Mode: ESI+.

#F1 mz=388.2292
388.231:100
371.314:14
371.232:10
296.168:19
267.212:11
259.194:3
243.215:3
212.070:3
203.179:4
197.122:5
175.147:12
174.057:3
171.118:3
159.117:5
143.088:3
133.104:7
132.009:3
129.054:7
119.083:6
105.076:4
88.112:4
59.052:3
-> Fragments with one fitting formula: 171.118 C13H15+, 159.117 C12H15+, 88.112 C5H14N+. RT 66 s.

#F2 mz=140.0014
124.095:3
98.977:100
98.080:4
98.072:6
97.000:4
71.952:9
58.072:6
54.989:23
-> Likely inorganic or metal-containing ion. RT 70 s.

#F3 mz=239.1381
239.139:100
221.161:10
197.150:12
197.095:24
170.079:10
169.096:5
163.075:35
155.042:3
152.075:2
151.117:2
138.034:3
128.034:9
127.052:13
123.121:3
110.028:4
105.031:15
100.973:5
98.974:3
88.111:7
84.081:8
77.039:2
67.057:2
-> Fragments with one fitting formula: 128.034 C5H6NO3+, 88.111 C5H14N+, 84.081 C5H10N+, 77.039 C6H5+. Commonly read as 84.081 (lysine or pipecolate immonium), though other structures fit. RT 65 s.

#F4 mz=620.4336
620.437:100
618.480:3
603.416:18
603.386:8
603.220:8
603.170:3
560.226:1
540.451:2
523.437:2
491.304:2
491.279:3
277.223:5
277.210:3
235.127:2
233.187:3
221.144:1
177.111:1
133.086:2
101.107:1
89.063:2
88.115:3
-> Ion formula C32H62NO10+; adduct and structure open. A better scan would help confirm this. RT 67 s.

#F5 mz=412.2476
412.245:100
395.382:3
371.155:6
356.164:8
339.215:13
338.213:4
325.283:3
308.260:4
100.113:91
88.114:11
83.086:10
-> Tentative formulas, best first: C25H34NO4+ (48% of fragment height). If right, neutral C25H33NO4, [M+H]+. If C25H34NO4+: fragment formulas: 338.213 C22H28NO2+, 100.113 C6H14N+, 83.086 C6H11+. RT 64 s.

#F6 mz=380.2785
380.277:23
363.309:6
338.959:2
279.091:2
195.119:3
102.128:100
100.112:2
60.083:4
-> Tentative formulas, best first: C22H38NO4+ (52% of fragment height). Fragments with one fitting formula: 102.128 C6H16N+. RT 66 s.

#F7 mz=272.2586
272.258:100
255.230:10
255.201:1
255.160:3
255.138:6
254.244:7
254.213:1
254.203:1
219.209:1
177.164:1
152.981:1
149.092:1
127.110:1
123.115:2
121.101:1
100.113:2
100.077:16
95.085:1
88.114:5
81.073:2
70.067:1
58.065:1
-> Ion formula C16H34NO2+; adduct and structure open. RT 62 s.

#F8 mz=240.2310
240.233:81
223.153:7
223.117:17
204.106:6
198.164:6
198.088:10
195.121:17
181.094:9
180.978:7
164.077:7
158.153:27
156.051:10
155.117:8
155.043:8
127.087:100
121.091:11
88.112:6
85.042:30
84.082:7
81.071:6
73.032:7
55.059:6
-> Ion formula C15H30NO+; adduct and structure open. A better scan would help confirm this. RT 70 s.

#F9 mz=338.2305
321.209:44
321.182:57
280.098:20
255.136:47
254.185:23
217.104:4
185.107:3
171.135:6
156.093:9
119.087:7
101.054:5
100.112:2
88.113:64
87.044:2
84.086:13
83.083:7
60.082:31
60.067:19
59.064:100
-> Fragments with one fitting formula: 88.113 C5H14N+, 60.082 C3H10N+. RT 68 s.

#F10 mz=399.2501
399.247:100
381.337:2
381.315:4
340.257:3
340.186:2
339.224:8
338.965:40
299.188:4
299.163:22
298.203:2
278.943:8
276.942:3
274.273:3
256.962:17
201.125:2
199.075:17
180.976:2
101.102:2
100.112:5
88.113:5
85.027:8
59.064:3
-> Fragments with one fitting formula: 100.112 C6H14N+, 85.027 C4H5O2+. RT 63 s.

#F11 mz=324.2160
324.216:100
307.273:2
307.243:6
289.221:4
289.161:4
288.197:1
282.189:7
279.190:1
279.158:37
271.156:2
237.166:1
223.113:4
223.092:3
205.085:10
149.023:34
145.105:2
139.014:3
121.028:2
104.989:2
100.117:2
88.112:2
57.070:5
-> Ion formula C18H30NO4+; adduct and structure open. A better scan would help confirm this. RT 66 s.
Peak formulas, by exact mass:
  m/z 57.070 C4H9+
  m/z 88.112 C5H14N+
  m/z 121.028 C7H5O2+
  m/z 149.023 C8H5O3+
  m/z 279.158 C16H23O4+
  m/z 324.216 C18H30NO4+ precursor

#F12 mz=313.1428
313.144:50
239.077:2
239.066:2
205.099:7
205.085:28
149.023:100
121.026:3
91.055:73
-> Likely Benzyl butyl phthalate, CCCCOC(=O)c1ccccc1C(=O)OCc1ccccc1 or a close isomer (C19H20O4, [M+H]+). Class: Benzene and substituted derivatives. A better scan would help confirm this. RT 60 s.
Peak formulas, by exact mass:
  m/z 149.023 C8H5O3+
  m/z 205.085 C12H13O3+
  m/z 313.144 C19H21O4+ precursor
Structure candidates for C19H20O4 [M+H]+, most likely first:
  Benzyl butyl phthalate, CCCCOC(=O)c1ccccc1C(=O)OCc1ccccc1 0.80
  not listed 0.20

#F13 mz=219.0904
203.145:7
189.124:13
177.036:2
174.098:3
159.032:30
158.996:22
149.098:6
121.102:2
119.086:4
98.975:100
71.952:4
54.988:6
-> Likely metal adduct ion. RT 68 s.

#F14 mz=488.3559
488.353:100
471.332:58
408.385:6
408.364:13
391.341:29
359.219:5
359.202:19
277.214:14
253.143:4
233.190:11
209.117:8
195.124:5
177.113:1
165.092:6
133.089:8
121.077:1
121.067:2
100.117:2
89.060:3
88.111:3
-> Neutral losses: NH3 to 471.332. Fragments with one fitting formula: 165.092 C10H13O2+. RT 69 s.

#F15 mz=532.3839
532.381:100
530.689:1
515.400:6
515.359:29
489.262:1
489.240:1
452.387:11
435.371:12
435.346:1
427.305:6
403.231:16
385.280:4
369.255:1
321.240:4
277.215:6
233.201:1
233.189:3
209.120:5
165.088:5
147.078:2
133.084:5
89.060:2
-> Ion formula C28H54NO8+; adduct and structure open. Class: Benzene and substituted derivatives. A better scan would help confirm this. RT 69 s.
Peak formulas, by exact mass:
  m/z 209.120 C15H15N+•
  m/z 233.189 C16H25O+
  m/z 277.215 C18H29O2+
  m/z 403.231 C20H35O8+
  m/z 427.305 C24H43O6+
  m/z 435.371 C27H49NO3+•
  m/z 515.359 C28H51O8+
  m/z 532.381 C28H54NO8+ precursor

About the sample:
Organism or sample type: Mus musculus
Study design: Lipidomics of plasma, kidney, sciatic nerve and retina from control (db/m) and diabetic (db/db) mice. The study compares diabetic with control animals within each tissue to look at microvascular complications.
Genotype: db/db
Health: diabetic
Material: retina
Enos background: +/+
Study: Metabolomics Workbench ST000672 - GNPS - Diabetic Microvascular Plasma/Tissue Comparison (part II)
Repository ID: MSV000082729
